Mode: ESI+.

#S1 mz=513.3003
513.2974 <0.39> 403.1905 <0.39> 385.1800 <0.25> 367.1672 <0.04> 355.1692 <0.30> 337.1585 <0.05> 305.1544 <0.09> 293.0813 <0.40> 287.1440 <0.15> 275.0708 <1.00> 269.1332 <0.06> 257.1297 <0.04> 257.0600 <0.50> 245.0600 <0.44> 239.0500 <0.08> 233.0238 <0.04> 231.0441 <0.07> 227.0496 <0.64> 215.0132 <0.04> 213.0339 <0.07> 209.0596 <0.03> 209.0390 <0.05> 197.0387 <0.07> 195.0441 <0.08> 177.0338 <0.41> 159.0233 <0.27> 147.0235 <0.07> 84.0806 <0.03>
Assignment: Ranked ion formulas (unconfirmed): C34H41O4+ (score 0.79, explains 100%). If C34H41O4+: peaks explained: 403.1905 C26H27O4+, 385.1800 C26H25O3+, 355.1692 C25H23O2+, 337.1585 C25H21O+, 305.1544 C21H21O2+, 293.0813 C18H13O4+, 287.1440 C21H19O+, 275.0708 C18H11O3+, 269.1332 C21H17+, 245.0600 C17H9O2+, 195.0441 C13H7O2+. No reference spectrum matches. RT 7.5 min.

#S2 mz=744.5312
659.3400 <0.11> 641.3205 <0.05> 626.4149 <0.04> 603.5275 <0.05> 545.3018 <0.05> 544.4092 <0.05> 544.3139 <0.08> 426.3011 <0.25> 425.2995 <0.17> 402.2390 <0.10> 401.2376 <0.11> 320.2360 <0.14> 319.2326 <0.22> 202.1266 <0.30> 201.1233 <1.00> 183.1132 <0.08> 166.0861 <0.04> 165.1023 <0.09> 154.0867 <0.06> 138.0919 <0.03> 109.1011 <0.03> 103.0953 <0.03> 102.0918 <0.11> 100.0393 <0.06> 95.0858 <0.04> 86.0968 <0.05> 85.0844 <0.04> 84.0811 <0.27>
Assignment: By mass alone: 165.1023 C9H13N2O+, 154.0867 C8H12NO2+, 102.0918 C5H12NO+, 100.0393 C4H6NO2+, 84.0811 C5H10N+. Commonly read as 84.0811 (lysine or pipecolate immonium), though other structures fit. No confident formula. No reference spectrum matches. RT 7.6 min.

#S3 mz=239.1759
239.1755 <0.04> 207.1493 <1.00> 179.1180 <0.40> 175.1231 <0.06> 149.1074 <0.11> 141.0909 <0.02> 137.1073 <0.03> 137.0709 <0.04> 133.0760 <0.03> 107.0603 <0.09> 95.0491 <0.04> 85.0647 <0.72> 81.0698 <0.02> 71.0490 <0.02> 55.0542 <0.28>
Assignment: C13H23N2O2+; most likely C13H22N2O2 as [M+H]+. No structure assigned. Confidence 0.82. RT 7.6 min.
Peaks: 55.0542 C4H7+ (loss of C9H16N2O2); 85.0647 C5H9O+ (loss of C8H14N2O); 107.0603 C6H7N2+ (loss of C7H16O2); 149.1074 C9H13N2+ (loss of C4H10O2); 175.1231 C11H15N2+ (loss of C2H8O2); 179.1180 C10H15N2O+ (loss of C3H8O); 207.1493 C12H19N2O+ (loss of CH4O); 239.1755 C13H23N2O2+ (precursor)

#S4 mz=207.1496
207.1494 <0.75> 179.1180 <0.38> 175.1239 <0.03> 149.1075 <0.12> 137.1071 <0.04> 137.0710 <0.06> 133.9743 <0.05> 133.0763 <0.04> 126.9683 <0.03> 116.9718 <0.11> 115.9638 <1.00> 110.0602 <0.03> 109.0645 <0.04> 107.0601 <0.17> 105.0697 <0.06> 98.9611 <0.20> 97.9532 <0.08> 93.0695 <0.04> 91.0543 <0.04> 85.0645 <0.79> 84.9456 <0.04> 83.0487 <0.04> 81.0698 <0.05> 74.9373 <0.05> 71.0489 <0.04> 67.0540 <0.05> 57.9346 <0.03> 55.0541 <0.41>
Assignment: Best ion formula, uncertain: C12H19N2O+. Confidence 0.56. RT 7.6 min.
Peaks: 55.0541 C4H7+ (loss of C8H12N2O); 67.0540 C5H7+ (loss of C7H12N2O); 71.0489 C4H7O+ (loss of C8H12N2); 81.0698 C6H9+ (loss of C6H10N2O); 83.0487 C5H7O+ (loss of C7H12N2); 85.0645 C5H9O+ (loss of C7H10N2); 91.0543 C7H7+ (loss of C5H12N2O); 105.0697 C8H9+ (loss of C4H10N2O); 107.0601 C6H7N2+ (loss of C6H12O); 133.0763 C8H9N2+ (loss of C4H10O); 137.0710 C7H9N2O+ (loss of C5H10); 149.1075 C9H13N2+ (loss of C3H6O); 179.1180 C10H15N2O+ (loss of C2H4); 207.1494 C12H19N2O+ (precursor)

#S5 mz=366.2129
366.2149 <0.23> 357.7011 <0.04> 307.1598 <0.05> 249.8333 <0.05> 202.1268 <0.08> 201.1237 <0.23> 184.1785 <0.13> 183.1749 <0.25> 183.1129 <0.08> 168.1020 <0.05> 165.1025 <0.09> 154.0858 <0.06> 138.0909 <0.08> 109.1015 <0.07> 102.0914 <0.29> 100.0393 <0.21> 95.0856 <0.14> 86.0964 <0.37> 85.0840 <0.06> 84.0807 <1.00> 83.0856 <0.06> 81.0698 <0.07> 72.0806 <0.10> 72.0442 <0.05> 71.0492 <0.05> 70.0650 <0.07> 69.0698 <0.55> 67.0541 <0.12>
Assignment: By mass alone: 165.1025 C9H13N2O+, 109.1015 C8H13+, 102.0914 C5H12NO+, 100.0393 C4H6NO2+, 95.0856 C7H11+, 86.0964 C5H12N+, 84.0807 C5H10N+, 83.0856 C6H11+, 81.0698 C6H9+, 72.0806 C4H10N+, 72.0442 C3H6NO+, 71.0492 C4H7O+, 70.0650 C4H8N+, 69.0698 C5H9+, 67.0541 C5H7+. Commonly read as 86.0964 (leucine or isoleucine immonium), 84.0807 (lysine or pipecolate immonium), though other structures fit. Ranked ion formulas (unconfirmed): C16H32NO8+ (score 0.50, explains 76%). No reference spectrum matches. RT 7.6 min.

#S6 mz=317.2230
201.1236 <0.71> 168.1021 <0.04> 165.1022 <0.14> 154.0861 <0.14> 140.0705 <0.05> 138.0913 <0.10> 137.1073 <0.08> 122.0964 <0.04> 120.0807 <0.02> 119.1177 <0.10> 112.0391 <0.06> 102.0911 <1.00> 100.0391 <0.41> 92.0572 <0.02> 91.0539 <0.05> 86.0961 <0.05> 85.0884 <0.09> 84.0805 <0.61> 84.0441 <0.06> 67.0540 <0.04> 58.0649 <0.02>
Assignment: By mass alone: 165.1022 C9H13N2O+, 154.0861 C8H12NO2+, 138.0913 C8H12NO+, 137.1073 C8H13N2+, 119.1177 C5H15N2O+, 112.0391 C5H6NO2+, 100.0391 C4H6NO2+, 91.0539 C7H7+, 84.0805 C5H10N+, 84.0441 C4H6NO+. Commonly read as 84.0805 (lysine or pipecolate immonium), though other structures fit. No confident formula. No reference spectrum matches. RT 7.6 min.

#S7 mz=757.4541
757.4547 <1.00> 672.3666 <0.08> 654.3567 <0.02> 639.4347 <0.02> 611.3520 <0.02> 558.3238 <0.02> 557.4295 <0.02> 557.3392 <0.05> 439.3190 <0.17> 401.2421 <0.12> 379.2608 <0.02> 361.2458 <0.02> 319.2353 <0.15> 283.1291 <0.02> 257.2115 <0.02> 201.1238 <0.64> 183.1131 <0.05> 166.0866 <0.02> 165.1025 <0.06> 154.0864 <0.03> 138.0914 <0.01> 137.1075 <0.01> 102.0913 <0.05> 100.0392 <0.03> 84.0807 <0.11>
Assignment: By mass alone: 165.1025 C9H13N2O+, 102.0913 C5H12NO+, 84.0807 C5H10N+. Commonly read as 84.0807 (lysine or pipecolate immonium), though other structures fit. No confident formula. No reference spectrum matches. RT 7.6 min.

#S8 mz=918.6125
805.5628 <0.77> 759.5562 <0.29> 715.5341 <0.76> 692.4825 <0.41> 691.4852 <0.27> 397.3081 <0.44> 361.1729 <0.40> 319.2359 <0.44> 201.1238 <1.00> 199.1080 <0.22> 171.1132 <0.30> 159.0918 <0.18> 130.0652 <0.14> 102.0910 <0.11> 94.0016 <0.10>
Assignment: Neutral losses: C8H13NO5 to 715.5341. By mass alone: 171.1132 C8H15N2O2+, 159.0918 C10H11N2+, 130.0652 C9H8N+. Commonly read as 159.0918 (tryptophan immonium), though other structures fit. No confident formula. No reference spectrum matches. RT 7.6 min.

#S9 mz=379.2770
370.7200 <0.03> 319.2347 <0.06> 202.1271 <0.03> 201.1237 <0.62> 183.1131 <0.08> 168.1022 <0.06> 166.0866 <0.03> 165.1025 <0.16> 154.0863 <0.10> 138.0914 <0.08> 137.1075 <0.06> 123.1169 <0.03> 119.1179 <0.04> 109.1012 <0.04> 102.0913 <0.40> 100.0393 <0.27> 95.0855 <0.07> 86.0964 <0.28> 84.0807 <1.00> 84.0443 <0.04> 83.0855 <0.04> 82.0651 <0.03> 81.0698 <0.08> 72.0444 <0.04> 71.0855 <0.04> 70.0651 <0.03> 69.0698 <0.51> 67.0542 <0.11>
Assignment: By mass alone: 165.1025 C9H13N2O+, 154.0863 C8H12NO2+, 138.0914 C8H12NO+, 137.1075 C8H13N2+, 102.0913 C5H12NO+, 100.0393 C4H6NO2+, 95.0855 C7H11+, 86.0964 C5H12N+, 84.0807 C5H10N+, 81.0698 C6H9+, 69.0698 C5H9+, 67.0542 C5H7+. Commonly read as 86.0964 (leucine or isoleucine immonium), 84.0807 (lysine or pipecolate immonium), though other structures fit. No confident formula. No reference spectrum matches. RT 7.6 min.

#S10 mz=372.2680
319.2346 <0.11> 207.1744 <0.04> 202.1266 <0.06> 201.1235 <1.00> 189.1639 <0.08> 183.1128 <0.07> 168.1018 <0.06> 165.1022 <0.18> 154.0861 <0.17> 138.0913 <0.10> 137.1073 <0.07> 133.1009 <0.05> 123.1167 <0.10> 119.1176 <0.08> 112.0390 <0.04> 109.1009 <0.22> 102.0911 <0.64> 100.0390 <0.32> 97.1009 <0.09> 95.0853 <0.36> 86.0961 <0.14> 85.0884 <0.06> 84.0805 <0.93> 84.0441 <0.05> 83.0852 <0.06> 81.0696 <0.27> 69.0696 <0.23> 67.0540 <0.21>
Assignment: By mass alone: 165.1022 C9H13N2O+, 154.0861 C8H12NO2+, 138.0913 C8H12NO+, 137.1073 C8H13N2+, 123.1167 C9H15+, 119.1176 C5H15N2O+, 109.1009 C8H13+, 100.0390 C4H6NO2+, 97.1009 C7H13+, 95.0853 C7H11+, 86.0961 C5H12N+, 84.0805 C5H10N+, 83.0852 C6H11+, 81.0696 C6H9+, 69.0696 C5H9+, 67.0540 C5H7+. Commonly read as 84.0805 (lysine or pipecolate immonium), though other structures fit. No confident formula. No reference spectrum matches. RT 7.7 min.

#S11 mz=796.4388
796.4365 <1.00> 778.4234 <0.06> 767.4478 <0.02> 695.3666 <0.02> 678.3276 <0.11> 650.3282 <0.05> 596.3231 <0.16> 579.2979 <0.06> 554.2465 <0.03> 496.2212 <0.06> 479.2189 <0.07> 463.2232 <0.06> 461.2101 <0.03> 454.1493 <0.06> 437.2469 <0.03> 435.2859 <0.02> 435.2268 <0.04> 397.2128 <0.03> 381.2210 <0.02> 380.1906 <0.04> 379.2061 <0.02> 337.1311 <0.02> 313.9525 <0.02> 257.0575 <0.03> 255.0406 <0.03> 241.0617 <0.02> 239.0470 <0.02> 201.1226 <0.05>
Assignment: No confident formula. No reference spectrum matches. RT 7.7 min.

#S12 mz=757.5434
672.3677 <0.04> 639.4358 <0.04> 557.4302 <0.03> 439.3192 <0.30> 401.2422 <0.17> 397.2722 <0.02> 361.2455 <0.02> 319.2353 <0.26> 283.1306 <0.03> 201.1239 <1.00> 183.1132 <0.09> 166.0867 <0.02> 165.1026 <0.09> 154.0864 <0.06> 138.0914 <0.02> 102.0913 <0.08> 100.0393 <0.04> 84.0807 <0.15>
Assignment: Best ion formula, uncertain: C38H73N6O9+. Confidence 0.58. RT 7.7 min.
Peaks: 84.0807 C5H10N+; 100.0393 C4H6NO2+; 102.0913 C5H12NO+; 154.0864 C8H12NO2+; 165.1026 C9H13N2O+; 183.1132 C9H15N2O2+; 201.1239 C9H17N2O3+

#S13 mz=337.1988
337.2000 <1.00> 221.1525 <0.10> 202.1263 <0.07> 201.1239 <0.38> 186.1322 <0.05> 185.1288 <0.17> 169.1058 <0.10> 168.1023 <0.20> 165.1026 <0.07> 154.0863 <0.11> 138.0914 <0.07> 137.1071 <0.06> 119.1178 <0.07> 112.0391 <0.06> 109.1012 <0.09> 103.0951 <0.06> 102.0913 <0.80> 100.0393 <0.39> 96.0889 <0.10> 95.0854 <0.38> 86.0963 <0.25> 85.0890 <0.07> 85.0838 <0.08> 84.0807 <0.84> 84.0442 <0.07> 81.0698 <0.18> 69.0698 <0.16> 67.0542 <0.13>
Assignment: By mass alone: 165.1026 C9H13N2O+, 138.0914 C8H12NO+, 137.1071 C8H13N2+, 119.1178 C5H15N2O+, 112.0391 C5H6NO2+, 109.1012 C8H13+, 102.0913 C5H12NO+, 100.0393 C4H6NO2+, 95.0854 C7H11+, 86.0963 C5H12N+, 84.0807 C5H10N+, 84.0442 C4H6NO+, 81.0698 C6H9+, 69.0698 C5H9+, 67.0542 C5H7+. Commonly read as 86.0963 (leucine or isoleucine immonium), 84.0807 (lysine or pipecolate immonium), though other structures fit. Ranked ion formulas (unconfirmed): C15H25N6O3+ (score 0.19, explains 87%). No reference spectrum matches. RT 7.7 min.

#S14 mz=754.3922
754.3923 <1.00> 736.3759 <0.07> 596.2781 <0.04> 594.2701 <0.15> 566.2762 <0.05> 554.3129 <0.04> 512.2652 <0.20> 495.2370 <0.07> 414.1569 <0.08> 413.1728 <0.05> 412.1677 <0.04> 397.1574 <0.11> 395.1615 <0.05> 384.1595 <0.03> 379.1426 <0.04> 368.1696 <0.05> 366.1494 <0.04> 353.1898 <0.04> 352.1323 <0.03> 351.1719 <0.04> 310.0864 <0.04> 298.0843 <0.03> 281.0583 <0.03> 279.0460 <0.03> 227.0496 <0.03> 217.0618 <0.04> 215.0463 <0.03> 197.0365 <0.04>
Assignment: No confident formula. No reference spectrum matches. RT 7.7 min.

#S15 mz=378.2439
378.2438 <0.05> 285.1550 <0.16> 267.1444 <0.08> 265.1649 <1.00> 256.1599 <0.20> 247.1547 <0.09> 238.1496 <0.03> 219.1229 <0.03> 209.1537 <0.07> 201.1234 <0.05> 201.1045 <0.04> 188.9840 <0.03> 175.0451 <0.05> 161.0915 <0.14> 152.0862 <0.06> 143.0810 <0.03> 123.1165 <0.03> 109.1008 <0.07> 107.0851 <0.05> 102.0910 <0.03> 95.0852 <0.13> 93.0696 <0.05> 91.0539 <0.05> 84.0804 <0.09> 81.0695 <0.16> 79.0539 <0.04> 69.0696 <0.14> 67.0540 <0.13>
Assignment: Best ion formula, uncertain: C25H32NO2+. This ion alone may not settle the call. Some main peaks are unassigned, so the spectrum may be mixed. RT 7.7 min.

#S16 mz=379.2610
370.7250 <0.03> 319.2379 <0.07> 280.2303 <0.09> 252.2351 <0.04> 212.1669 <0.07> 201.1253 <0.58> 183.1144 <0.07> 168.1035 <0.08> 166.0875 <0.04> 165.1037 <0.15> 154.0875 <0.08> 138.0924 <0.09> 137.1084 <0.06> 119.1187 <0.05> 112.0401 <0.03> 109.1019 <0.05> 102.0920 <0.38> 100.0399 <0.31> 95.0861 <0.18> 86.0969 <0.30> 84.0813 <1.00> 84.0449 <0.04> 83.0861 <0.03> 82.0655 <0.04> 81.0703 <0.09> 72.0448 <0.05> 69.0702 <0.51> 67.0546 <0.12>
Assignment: By mass alone: 102.0920 C5H12NO+, 100.0399 C4H6NO2+, 95.0861 C7H11+, 86.0969 C5H12N+, 84.0813 C5H10N+, 81.0703 C6H9+, 69.0702 C5H9+, 67.0546 C5H7+. Commonly read as 86.0969 (leucine or isoleucine immonium), 84.0813 (lysine or pipecolate immonium), though other structures fit. No confident formula. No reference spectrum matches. RT 7.7 min.

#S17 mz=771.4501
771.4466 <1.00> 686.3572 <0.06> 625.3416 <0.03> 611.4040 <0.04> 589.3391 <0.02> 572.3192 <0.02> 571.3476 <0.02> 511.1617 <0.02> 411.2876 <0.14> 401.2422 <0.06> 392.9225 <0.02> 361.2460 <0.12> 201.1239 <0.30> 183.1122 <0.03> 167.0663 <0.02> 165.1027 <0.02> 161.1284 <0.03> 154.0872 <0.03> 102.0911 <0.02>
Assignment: By mass alone: 165.1027 C9H13N2O+, 161.1284 C7H17N2O2+, 102.0911 C5H12NO+. No confident formula. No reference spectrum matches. RT 7.7 min.

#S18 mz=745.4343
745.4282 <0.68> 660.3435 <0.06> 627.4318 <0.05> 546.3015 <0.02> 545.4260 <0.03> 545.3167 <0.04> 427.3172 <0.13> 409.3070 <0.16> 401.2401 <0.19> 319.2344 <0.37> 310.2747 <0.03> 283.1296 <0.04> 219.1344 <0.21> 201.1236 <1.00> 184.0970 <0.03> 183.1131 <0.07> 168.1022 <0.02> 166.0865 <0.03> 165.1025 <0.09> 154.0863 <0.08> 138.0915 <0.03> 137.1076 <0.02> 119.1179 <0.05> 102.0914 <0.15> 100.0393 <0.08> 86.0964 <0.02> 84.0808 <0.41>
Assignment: By mass alone: 165.1025 C9H13N2O+, 154.0863 C8H12NO2+, 102.0914 C5H12NO+, 100.0393 C4H6NO2+, 84.0808 C5H10N+. Commonly read as 84.0808 (lysine or pipecolate immonium), though other structures fit. Ranked ion formulas (unconfirmed): C33H65N2O16+ (score 0.15, explains 97%). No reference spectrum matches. RT 7.7 min.

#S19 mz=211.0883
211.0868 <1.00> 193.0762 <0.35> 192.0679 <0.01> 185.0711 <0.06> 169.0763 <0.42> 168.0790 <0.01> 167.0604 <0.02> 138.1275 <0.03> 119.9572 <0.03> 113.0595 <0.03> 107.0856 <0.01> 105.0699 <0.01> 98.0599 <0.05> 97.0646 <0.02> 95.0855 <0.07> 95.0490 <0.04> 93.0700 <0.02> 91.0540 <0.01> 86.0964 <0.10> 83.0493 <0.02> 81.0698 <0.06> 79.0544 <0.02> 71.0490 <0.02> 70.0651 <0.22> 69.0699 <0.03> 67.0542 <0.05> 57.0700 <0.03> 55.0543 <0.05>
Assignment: By mass alone: 98.0599 C5H8NO+, 95.0855 C7H11+, 95.0490 C6H7O+, 93.0700 C7H9+, 86.0964 C5H12N+, 83.0493 C5H7O+, 81.0698 C6H9+, 70.0651 C4H8N+, 69.0699 C5H9+, 67.0542 C5H7+, 57.0700 C4H9+, 55.0543 C4H7+. Commonly read as 86.0964 (leucine or isoleucine immonium), 70.0651 (proline immonium), though other structures fit. No confident formula. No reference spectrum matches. RT 7.8 min.

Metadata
Sample origin: Streptomyces coelicolor
Acquired on: Orbitrap ID-X
Extract: butanol
Method: Orbitrap ID-X LC-MS/MS
Title: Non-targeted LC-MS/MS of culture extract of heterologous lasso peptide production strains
